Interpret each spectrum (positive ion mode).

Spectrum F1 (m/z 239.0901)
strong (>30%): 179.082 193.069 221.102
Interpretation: Composition C12H15O5+; not identified further. This scan alone may not settle the call. Some main peaks are unassigned, so the spectrum may be mixed. Eluted at 627 s.

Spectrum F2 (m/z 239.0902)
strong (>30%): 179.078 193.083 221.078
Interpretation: Best ion formula, uncertain: C12H15O5+. This scan alone may not settle the call. Eluted at 624 s.

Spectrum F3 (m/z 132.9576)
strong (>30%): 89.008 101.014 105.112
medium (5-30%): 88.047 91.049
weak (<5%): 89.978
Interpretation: Reads as inorganic or metal-containing ion. This scan alone may not settle the call. Estimated probability 0.72. Eluted at 623 s.

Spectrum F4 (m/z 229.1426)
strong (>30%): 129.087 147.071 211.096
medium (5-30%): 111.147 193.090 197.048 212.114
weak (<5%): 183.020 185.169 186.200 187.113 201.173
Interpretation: Composition C12H21O4+; not identified further. This scan alone may not settle the call. Some main peaks are unassigned, so the spectrum may be mixed. Eluted at 623 s.

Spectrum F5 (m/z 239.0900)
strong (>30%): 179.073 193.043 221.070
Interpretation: Best ion formula, uncertain: C12H15O5+. This scan alone may not settle the call. Some main peaks are unassigned, so the spectrum may be mixed. Eluted at 628 s.

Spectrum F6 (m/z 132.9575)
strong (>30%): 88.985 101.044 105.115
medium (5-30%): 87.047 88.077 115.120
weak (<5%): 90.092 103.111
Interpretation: Reads as inorganic or metal-containing ion. This scan alone may not settle the call. Estimated probability 0.77. Eluted at 624 s.

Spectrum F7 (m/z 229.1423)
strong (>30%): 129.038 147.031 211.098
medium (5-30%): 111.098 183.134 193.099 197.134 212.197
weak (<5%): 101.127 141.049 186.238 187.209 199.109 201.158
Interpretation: Best ion formula, uncertain: C12H21O4+. This scan alone may not settle the call. Some main peaks are unassigned, so the spectrum may be mixed. Eluted at 627 s.

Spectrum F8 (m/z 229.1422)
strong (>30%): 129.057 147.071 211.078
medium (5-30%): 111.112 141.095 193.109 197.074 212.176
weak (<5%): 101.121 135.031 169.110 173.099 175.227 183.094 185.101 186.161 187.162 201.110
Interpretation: Best ion formula, uncertain: C12H21O4+. This scan alone may not settle the call. Some main peaks are unassigned, so the spectrum may be mixed. Eluted at 628 s.

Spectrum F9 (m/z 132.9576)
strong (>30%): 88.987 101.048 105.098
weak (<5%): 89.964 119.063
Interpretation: Reads as inorganic or metal-containing ion. This scan alone may not settle the call. Estimated probability 0.69. Eluted at 622 s.

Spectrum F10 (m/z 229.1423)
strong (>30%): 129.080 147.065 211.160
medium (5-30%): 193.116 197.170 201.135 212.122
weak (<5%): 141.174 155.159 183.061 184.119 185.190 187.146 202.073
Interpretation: Composition C12H21O4+; not identified further. This scan alone may not settle the call. Some main peaks are unassigned, so the spectrum may be mixed. Eluted at 626 s.

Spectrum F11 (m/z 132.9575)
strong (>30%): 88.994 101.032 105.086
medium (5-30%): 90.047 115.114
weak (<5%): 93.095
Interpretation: Reads as inorganic or metal-containing ion. This scan alone may not settle the call. Estimated probability 0.64. Eluted at 625 s.

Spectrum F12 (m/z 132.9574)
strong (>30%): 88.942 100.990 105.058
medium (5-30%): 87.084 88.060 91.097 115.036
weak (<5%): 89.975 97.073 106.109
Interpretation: Reads as inorganic or metal-containing ion. This scan alone may not settle the call. Estimated probability 0.69. Eluted at 626 s.

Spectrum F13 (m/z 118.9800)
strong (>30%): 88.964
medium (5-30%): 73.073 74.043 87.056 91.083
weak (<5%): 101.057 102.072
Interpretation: Reads as inorganic or metal-containing ion. This scan alone may not settle the call. Estimated probability 0.78. Eluted at 626 s.

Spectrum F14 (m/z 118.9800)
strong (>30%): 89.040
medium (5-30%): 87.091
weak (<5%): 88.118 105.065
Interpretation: Reads as inorganic or metal-containing ion. This scan alone may not settle the call. Estimated probability 0.78. Eluted at 627 s.

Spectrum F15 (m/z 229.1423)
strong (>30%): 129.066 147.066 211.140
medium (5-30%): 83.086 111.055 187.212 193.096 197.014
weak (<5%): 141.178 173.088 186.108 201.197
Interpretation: Best ion formula, uncertain: C12H21O4+. This scan alone may not settle the call. Some main peaks are unassigned, so the spectrum may be mixed. Eluted at 625 s.

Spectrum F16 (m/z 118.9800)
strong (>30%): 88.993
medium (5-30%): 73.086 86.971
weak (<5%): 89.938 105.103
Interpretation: Reads as inorganic or metal-containing ion. This scan alone may not settle the call. Estimated probability 0.78. Eluted at 623 s.

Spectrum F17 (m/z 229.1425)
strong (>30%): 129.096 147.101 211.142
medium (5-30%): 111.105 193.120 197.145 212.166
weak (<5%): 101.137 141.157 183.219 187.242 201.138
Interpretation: Best ion formula, uncertain: C12H21O4+. This scan alone may not settle the call. Some main peaks are unassigned, so the spectrum may be mixed. Eluted at 624 s.

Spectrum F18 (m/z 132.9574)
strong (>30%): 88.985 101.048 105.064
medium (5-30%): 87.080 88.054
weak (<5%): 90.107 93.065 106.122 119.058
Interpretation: Reads as inorganic or metal-containing ion. This scan alone may not settle the call. Estimated probability 0.72. Eluted at 628 s.

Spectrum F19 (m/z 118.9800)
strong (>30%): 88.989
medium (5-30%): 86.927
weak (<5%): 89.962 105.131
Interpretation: Reads as inorganic or metal-containing ion. This scan alone may not settle the call. Estimated probability 0.78. Eluted at 622 s.

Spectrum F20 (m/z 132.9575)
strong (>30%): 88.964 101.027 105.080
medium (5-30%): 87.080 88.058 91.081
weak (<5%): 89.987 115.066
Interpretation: Reads as inorganic or metal-containing ion. This scan alone may not settle the call. Estimated probability 0.70. Eluted at 627 s.

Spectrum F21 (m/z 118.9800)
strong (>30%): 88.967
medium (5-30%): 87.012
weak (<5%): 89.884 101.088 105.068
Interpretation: Reads as inorganic or metal-containing ion. This scan alone may not settle the call. Estimated probability 0.78. Eluted at 625 s.

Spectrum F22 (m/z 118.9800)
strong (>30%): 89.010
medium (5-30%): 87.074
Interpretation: Reads as inorganic or metal-containing ion. This scan alone may not settle the call. Estimated probability 0.78. Eluted at 624 s.

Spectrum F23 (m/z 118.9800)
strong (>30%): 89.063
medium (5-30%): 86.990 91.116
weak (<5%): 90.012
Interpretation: Reads as inorganic or metal-containing ion. This scan alone may not settle the call. Estimated probability 0.78. Eluted at 628 s.

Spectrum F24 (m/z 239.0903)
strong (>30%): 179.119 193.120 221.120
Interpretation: Best ion formula, uncertain: C12H15O5+. This scan alone may not settle the call. Some main peaks are unassigned, so the spectrum may be mixed. Eluted at 623 s.

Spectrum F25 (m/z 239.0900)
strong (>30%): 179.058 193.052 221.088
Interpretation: Best ion formula, uncertain: C12H15O5+. This scan alone may not settle the call. Some main peaks are unassigned, so the spectrum may be mixed. Eluted at 625 s.

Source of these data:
Sample origin: Homo sapiens
Acquired on: LTQ Orbitrap Velos (Thermo Scientific)
Sample metadata: material: maternal plasma
Data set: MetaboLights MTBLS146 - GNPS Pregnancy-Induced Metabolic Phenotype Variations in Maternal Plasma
Tags: Homo sapiens
MassIVE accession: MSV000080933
